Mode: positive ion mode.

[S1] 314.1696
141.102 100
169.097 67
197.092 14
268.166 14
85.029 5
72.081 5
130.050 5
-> Ion C14H24N3O5+, likely [M+H]+ of C14H23N3O5; structure open. Likely class: Carboxylic acids and derivatives. (p = 0.74). Elutes at 2.0 min.
Assigned peaks: m/z 72.081 C4H10N+; m/z 85.029 C4H5O2+; m/z 130.050 C5H8NO3+ loss of C9H16N2O2; m/z 141.102 C7H13N2O+ loss of C7H11NO4; m/z 169.097 C8H13N2O2+ loss of C6H11NO3; m/z 197.092 C9H13N2O3+ loss of C5H11NO2; m/z 268.166 C13H22N3O3+ loss of CH2O2

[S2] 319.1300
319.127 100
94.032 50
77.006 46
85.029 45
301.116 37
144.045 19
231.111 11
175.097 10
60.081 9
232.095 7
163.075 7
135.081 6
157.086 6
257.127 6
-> Small ions: 157.086 C8H13O3+, 85.029 C4H5O2+, 60.081 C3H10N+. Elutes at 2.1 min.

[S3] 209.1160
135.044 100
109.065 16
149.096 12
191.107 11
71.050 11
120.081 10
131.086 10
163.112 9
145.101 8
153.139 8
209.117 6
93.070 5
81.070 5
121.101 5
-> Neutral losses: H2O to 191.107. Small ions: 145.101 C11H13+, 131.086 C10H11+, 121.101 C9H13+, 93.070 C7H9+, 81.070 C6H9+, 71.050 C4H7O+. Elutes at 2.1 min.

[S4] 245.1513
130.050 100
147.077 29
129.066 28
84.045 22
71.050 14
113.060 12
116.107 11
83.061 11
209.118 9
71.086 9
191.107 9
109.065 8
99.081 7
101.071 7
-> [M+H]+ of C11H20N2O4; probably hexanoylglutamine, CCCCCC(=O)NC(CCC(N)=O)C(=O)O or a near isomer. Likely class: Carboxylic acids and derivatives. (p = 0.84). Elutes at 2.1 min.
Assigned peaks: m/z 71.050 C4H7O+ loss of C7H14N2O3; m/z 71.086 C5H11+ loss of C6H10N2O4; m/z 83.061 C4H7N2+ loss of C7H14O4; m/z 84.045 C4H6NO+ loss of C7H15NO3; m/z 99.081 C6H11O+ loss of C5H10N2O3; m/z 101.071 C4H9N2O+ loss of C7H12O3; m/z 109.065 C7H9O+ loss of C4H12N2O3; m/z 113.060 C6H9O2+ loss of C5H12N2O2; m/z 116.107 C6H14NO+ loss of C5H7NO3; m/z 129.066 C5H9N2O2+ loss of C6H12O2; m/z 130.050 C5H8NO3+ loss of C6H13NO; m/z 147.077 C5H11N2O3+ loss of C6H10O
Structure candidates for C11H20N2O4 [M+H]+, most likely first: hexanoylglutamine, CCCCCC(=O)NC(CCC(N)=O)C(=O)O 0.45; isocaproylglutamine, CC(C)CCC(=O)NC(CCC(N)=O)C(=O)O 0.29; not listed 0.26

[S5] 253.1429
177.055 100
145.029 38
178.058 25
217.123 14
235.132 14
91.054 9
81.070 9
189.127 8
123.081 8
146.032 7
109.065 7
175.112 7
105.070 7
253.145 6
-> Ion C14H21O4+, likely [M+H]+ of C14H20O4; structure open. Much of the strong signal is not assigned to this ion. Elutes at 2.1 min.

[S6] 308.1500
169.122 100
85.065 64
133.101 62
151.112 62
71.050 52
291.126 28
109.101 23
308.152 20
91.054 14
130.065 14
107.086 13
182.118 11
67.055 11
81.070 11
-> Best ion formula, uncertain: C16H22NO5+. This scan alone may not settle the call. (p = 0.73). Elutes at 2.1 min.
Assigned peaks: m/z 67.055 C5H7+; m/z 71.050 C4H7O+; m/z 81.070 C6H9+; m/z 85.065 C5H9O+; m/z 91.054 C7H7+; m/z 107.086 C8H11+; m/z 109.101 C8H13+ loss of C8H9NO5; m/z 130.065 C9H8N+ loss of C7H14O5; m/z 133.101 C10H13+ loss of C6H9NO5; m/z 151.112 C10H15O+ loss of C6H7NO4; m/z 169.122 C10H17O2+ loss of C6H5NO3; m/z 182.118 C10H16NO2+ loss of C6H6O3; m/z 308.152 precursor

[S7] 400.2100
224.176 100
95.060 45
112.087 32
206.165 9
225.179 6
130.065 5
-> Best ion formula, uncertain: C16H35NO8P+. This scan alone may not settle the call. (p = 0.71). Elutes at 2.1 min.
Assigned peaks: m/z 130.065 C9H8N+

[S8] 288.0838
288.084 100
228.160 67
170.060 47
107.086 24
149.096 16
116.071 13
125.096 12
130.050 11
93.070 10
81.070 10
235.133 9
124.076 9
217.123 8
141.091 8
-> Small ions: 130.050 C5H8NO3+, 124.076 C7H10NO+, 116.071 C5H10NO2+, 107.086 C8H11+, 93.070 C7H9+, 81.070 C6H9+. Elutes at 2.1 min.

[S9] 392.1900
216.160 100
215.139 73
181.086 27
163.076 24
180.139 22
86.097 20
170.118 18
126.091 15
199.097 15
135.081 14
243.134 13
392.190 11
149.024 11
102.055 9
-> Best ion formula, uncertain: C17H30NO9+. This scan alone may not settle the call. (p = 0.69). Elutes at 2.1 min.
Assigned peaks: m/z 86.097 C5H12N+; m/z 102.055 C4H8NO2+; m/z 126.091 C7H12NO+; m/z 135.081 C9H11O+; m/z 149.024 C8H5O3+; m/z 163.076 C10H11O2+; m/z 170.118 C9H16NO2+; m/z 180.139 C11H18NO+; m/z 181.086 C10H13O3+; m/z 199.097 C10H15O4+ loss of C7H15NO5; m/z 216.160 C11H22NO3+ loss of C6H8O6; m/z 392.190 precursor

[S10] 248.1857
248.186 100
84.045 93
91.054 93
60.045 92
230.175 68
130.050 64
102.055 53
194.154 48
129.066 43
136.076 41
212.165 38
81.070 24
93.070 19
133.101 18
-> A weak lead: SPB 12:1;O4, C12H25NO4, [M+H]+. (p = 0.56). Elutes at 2.1 min.
Assigned peaks: m/z 60.045 C2H6NO+ loss of C10H20O3; m/z 81.070 C6H9+ loss of C6H17NO4; m/z 84.045 C4H6NO+ loss of C8H20O3; m/z 91.054 C7H7+ loss of C5H19NO4; m/z 93.070 C7H9+ loss of C5H17NO4; m/z 102.055 C4H8NO2+ loss of C8H18O2; m/z 130.050 C5H8NO3+ loss of C7H18O; m/z 133.101 C10H13+ loss of C2H13NO4; m/z 136.076 C8H10NO+ loss of C4H16O3; m/z 194.154 C12H20NO+ loss of 3 H2O; m/z 212.165 C12H22NO2+ loss of 2 H2O; m/z 230.175 C12H24NO3+ loss of H2O; m/z 248.186 precursor

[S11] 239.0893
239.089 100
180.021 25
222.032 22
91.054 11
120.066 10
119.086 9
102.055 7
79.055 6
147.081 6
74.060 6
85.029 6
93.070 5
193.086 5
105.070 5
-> The ion is C10H16NaO5+. This ion alone may not settle the call. Elutes at 2.2 min.

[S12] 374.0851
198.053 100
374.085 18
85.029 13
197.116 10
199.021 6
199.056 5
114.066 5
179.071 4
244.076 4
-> Ion C16H17NNaO8+, likely [M+Na]+ of C16H17NO8; structure open. This ion alone may not settle the call. (p = 0.72). Elutes at 2.2 min.
Assigned peaks: m/z 85.029 C4H5O2+; m/z 179.071 C10H11O3+ loss of C6H6NNaO5; m/z 198.053 C10H9NNaO2+ loss of C6H8O6; m/z 199.021 C6H8NaO6+ loss of C10H9NO2; m/z 374.085 precursor

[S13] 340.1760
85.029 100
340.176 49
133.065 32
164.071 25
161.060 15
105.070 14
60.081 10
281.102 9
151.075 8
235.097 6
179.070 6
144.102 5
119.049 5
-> A weak lead: CAR 10:4;O2, C17H25NO6, [M+H]+. (p = 0.54). Elutes at 2.2 min.
Assigned peaks: m/z 60.081 C3H10N+; m/z 85.029 C4H5O2+; m/z 105.070 C8H9+; m/z 119.049 C8H7O+; m/z 133.065 C9H9O+; m/z 144.102 C7H14NO2+ loss of C10H12O4; m/z 151.075 C9H11O2+ loss of C8H15NO4; m/z 161.060 C10H9O2+ loss of C7H17NO4; m/z 164.071 C9H10NO2+ loss of C8H16O4; m/z 179.070 C10H11O3+ loss of C7H15NO3; m/z 235.097 C13H15O4+ loss of C4H11NO2; m/z 281.102 C14H17O6+ loss of C3H9N; m/z 340.176 precursor

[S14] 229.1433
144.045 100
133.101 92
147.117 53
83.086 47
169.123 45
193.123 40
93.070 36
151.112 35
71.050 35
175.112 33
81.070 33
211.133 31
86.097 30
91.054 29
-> Neutral losses: 2 H2O to 193.123, 3 H2O to 175.112, C2H4O2 to 169.123, C6H10O4 to 83.086. Small ions: 151.112 C10H15O+, 93.070 C7H9+, 86.097 C5H12N+, 83.086 C6H11+, 81.070 C6H9+, 71.050 C4H7O+. Elutes at 2.2 min.

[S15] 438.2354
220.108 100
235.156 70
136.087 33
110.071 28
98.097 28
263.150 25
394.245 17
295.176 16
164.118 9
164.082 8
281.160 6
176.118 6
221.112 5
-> Ranked ion formulas (unconfirmed): C20H32N5O6+ (97% of fragment height). Neutral losses: CO2 to 394.245, C8H13NO5 to 235.156. Small ions: 136.087 C7H10N3+, 110.071 C5H8N3+, 98.097 C6H12N+. Elutes at 2.2 min.

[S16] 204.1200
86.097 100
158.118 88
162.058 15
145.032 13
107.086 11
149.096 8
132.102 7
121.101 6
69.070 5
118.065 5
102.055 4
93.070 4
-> No annotation. Elutes at 2.2 min.

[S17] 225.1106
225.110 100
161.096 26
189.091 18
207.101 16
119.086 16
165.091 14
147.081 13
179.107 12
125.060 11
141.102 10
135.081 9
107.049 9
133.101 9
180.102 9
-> Best ion formula, uncertain: C10H18NaO4+. This scan alone may not settle the call. (p = 0.67). Elutes at 2.2 min.
Assigned peaks: m/z 107.049 C7H7O+ loss of C3H11NaO3; m/z 119.086 C9H11+ loss of CH7NaO4; m/z 125.060 C7H9O2+ loss of C3H9NaO2; m/z 133.101 C10H13+ loss of H5NaO4; m/z 135.081 C9H11O+ loss of CH7NaO3; m/z 147.081 C10H11O+ loss of H7NaO3; m/z 165.091 C10H13O2+ loss of H5NaO2; m/z 225.110 precursor

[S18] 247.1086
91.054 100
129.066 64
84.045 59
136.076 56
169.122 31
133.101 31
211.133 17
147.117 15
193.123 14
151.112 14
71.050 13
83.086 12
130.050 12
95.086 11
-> Ion C13H15N2O3+, likely [M+H]+ of C13H14N2O3; structure open. (p = 0.81). Elutes at 2.2 min.
Assigned peaks: m/z 71.050 C4H7O+ loss of C9H8N2O2; m/z 83.086 C6H11+ loss of C7H4N2O3; m/z 84.045 C4H6NO+ loss of C9H9NO2; m/z 91.054 C7H7+ loss of C6H8N2O3; m/z 95.086 C7H11+ loss of C6H4N2O3; m/z 129.066 C5H9N2O2+ loss of C8H6O; m/z 130.050 C5H8NO3+ loss of C8H7N; m/z 133.101 C10H13+ loss of C3H2N2O3; m/z 136.076 C8H10NO+ loss of C5H5NO2; m/z 147.117 C11H15+ loss of C2N2O3; m/z 151.112 C10H15O+ loss of C3N2O2

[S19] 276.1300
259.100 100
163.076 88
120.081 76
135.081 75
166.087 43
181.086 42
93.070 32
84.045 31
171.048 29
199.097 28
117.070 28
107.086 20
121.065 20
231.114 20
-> Small ions: 117.070 C9H9+, 107.086 C8H11+. Elutes at 2.2 min.

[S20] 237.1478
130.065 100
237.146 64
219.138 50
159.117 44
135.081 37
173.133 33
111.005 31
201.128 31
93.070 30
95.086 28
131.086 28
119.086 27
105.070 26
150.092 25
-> The ion is C14H21O3+. (p = 0.92). Elutes at 2.2 min.
Assigned peaks: m/z 93.070 C7H9+ loss of C7H12O3; m/z 95.086 C7H11+ loss of C7H10O3; m/z 105.070 C8H9+ loss of C6H12O3; m/z 119.086 C9H11+ loss of C5H10O3; m/z 131.086 C10H11+ loss of C4H10O3; m/z 135.081 C9H11O+ loss of C5H10O2; m/z 159.117 C12H15+ loss of C2H6O3; m/z 173.133 C13H17+ loss of CH2O2 + H2O; m/z 201.128 C14H17O+ loss of 2 H2O; m/z 219.138 C14H19O2+ loss of H2O

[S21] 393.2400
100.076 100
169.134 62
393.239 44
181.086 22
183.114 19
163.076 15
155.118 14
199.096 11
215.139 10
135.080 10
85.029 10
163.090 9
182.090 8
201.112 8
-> Ranked ion formulas (unconfirmed): C21H33N2O5+ (93% of fragment height). Small ions: 85.029 C4H5O2+. Elutes at 2.2 min.

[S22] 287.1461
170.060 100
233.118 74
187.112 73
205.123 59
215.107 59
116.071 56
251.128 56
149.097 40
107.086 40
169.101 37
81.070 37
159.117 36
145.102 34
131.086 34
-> Small ions: 169.101 C13H13+, 159.117 C12H15+, 149.097 C10H13O+, 145.102 C11H13+, 131.086 C10H11+, 116.071 C5H10NO2+, 107.086 C8H11+, 81.070 C6H9+. Elutes at 2.2 min.

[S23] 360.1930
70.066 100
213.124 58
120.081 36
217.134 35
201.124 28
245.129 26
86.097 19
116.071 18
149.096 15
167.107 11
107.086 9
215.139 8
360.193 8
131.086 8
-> [M+H]+ of C19H25N3O4; probably Phe-Pro-Pro, NC(Cc1ccccc1)C(=O)N1CCCC1C(=O)N1CCCC1C(=O)O or a near isomer. Likely class: Polypeptides. (p = 0.75). Elutes at 2.2 min.
Assigned peaks: m/z 70.066 C4H8N+; m/z 86.097 C5H12N+; m/z 107.086 C8H11+; m/z 116.071 C5H10NO2+; m/z 120.081 C8H10N+; m/z 131.086 C10H11+; m/z 149.096 C10H13O+; m/z 167.107 C10H15O2+ loss of C9H11N3O2; m/z 201.124 C9H17N2O3+ loss of C10H9NO; m/z 213.124 C10H17N2O3+ loss of C9H9NO; m/z 215.139 C10H19N2O3+ loss of C9H7NO; m/z 217.134 C13H17N2O+ loss of C6H9NO3; m/z 245.129 C14H17N2O2+ loss of C5H9NO2; m/z 360.193 precursor
Structure candidates for C19H25N3O4 [M+H]+, most likely first: Phe-Pro-Pro, NC(Cc1ccccc1)C(=O)N1CCCC1C(=O)N1CCCC1C(=O)O 0.75; not listed 0.25

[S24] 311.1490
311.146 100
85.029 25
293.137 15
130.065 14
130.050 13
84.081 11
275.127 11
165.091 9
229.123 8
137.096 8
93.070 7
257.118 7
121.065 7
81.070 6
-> Neutral losses: 2 H2O to 275.127, 3 H2O to 257.118, C6H10O4 to 165.091. Small ions: 137.096 C9H13O+, 130.065 C9H8N+, 130.050 C5H8NO3+, 93.070 C7H9+, 85.029 C4H5O2+, 84.081 C5H10N+, 81.070 C6H9+. Elutes at 2.2 min.

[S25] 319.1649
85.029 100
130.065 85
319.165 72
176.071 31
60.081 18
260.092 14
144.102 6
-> [M+H]+ of C17H22N2O4, probably C[N+](C)(C)CC(CC(=O)[O-])OC(=O)Cc1c[nH]c2ccccc12. (p = 0.72). Elutes at 2.2 min.
Assigned peaks: m/z 60.081 C3H10N+ protonated trimethylamine; m/z 85.029 C4H5O2+ acylcarnitine marker; m/z 130.065 C9H8N+ indolylmethyl (quinolinium); m/z 144.102 C7H14NO2+ (piece *C(CC(=O)[O-])C[N+](C)(C)C); m/z 176.071 C10H10NO2+ (piece *OC(=O)Cc1c[nH]c2ccccc12); m/z 260.092 C14H14NO4+ loss of C3H9N; m/z 319.165 precursor
Structure candidates for C17H22N2O4 [M+H]+, most likely first: C[N+](C)(C)CC(CC(=O)[O-])OC(=O)Cc1c[nH]c2ccccc12 0.72; not listed 0.28

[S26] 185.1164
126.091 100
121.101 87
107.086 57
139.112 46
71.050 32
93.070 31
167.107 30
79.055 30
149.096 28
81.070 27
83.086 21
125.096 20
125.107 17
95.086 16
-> The ion is C10H17O3+. (p = 0.91). Elutes at 2.2 min.
Assigned peaks: m/z 71.050 C4H7O+ loss of C6H10O2; m/z 79.055 C6H7+ loss of C4H10O3; m/z 81.070 C6H9+ loss of C4H8O3; m/z 83.086 C6H11+ loss of C4H6O3; m/z 93.070 C7H9+ loss of C3H8O3; m/z 95.086 C7H11+ loss of C3H6O3; m/z 107.086 C8H11+ loss of C2H6O3; m/z 121.101 C9H13+ loss of CH2O2 + H2O; m/z 125.096 C8H13O+ loss of C2H4O2; m/z 139.112 C9H15O+ loss of CH2O2; m/z 149.096 C10H13O+ loss of 2 H2O; m/z 167.107 C10H15O2+ loss of H2O

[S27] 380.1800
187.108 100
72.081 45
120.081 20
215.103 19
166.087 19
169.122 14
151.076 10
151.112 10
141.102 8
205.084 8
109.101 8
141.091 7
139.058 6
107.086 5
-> [M+H]+ of C18H25N3O6; a weak lead is Asp-Val-Phe, CC(C)C(NC(=O)C(N)CC(=O)O)C(=O)NC(Cc1ccccc1)C(=O)O or something close to it. (p = 0.52). Elutes at 2.3 min.
Assigned peaks: m/z 72.081 C4H10N+; m/z 107.086 C8H11+; m/z 109.101 C8H13+; m/z 120.081 C8H10N+; m/z 141.091 C8H13O2+; m/z 141.102 C7H13N2O+; m/z 151.076 C9H11O2+; m/z 151.112 C10H15O+; m/z 166.087 C9H12NO2+; m/z 169.122 C10H17O2+; m/z 187.108 C8H15N2O3+ loss of C10H11NO3; m/z 215.103 C9H15N2O4+ loss of C9H11NO2
Structure candidates for C18H25N3O6 [M+H]+, most likely first: Asp-Val-Phe, CC(C)C(NC(=O)C(N)CC(=O)O)C(=O)NC(Cc1ccccc1)C(=O)O 0.29; not listed 0.71

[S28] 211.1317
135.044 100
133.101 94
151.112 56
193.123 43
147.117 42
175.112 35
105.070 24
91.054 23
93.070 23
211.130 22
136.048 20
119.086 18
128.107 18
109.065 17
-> [M+H]+ of C12H18O3, probably Jasmonic acid, CCC=CCC1C(=O)CCC1CC(=O)O. (p = 0.79). Elutes at 2.3 min.
Assigned peaks: m/z 91.054 C7H7+ loss of C5H12O3; m/z 93.070 C7H9+ loss of C5H10O3; m/z 105.070 C8H9+ loss of C4H10O3; m/z 109.065 C7H9O+ loss of C5H10O2; m/z 119.086 C9H11+ loss of C3H8O3; m/z 133.101 C10H13+ loss of C2H6O3; m/z 147.117 C11H15+ loss of CH2O2 + H2O; m/z 151.112 C10H15O+ (piece *C1CCC(=O)C1CC=CCC); m/z 175.112 C12H15O+ loss of 2 H2O; m/z 193.123 C12H17O2+ loss of H2O
Structure candidates for C12H18O3 [M+H]+, most likely first: Jasmonic acid, CCC=CCC1C(=O)CCC1CC(=O)O 0.79; not listed 0.21

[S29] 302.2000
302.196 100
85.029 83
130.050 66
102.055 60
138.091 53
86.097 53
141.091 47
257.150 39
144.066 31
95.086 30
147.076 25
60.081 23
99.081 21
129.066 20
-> Small ions: 102.055 C4H8NO2+, 95.086 C7H11+, 86.097 C5H12N+, 85.029 C4H5O2+, 60.081 C3H10N+. Elutes at 2.3 min.

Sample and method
Source: Homo sapiens
Instrument: Q Exactive
Run details: clinical group: healthy; material: urine; method: C18 positive ESI, Q Exactive; extract: methanol
Dataset: Amerindians UrbanizationGradient
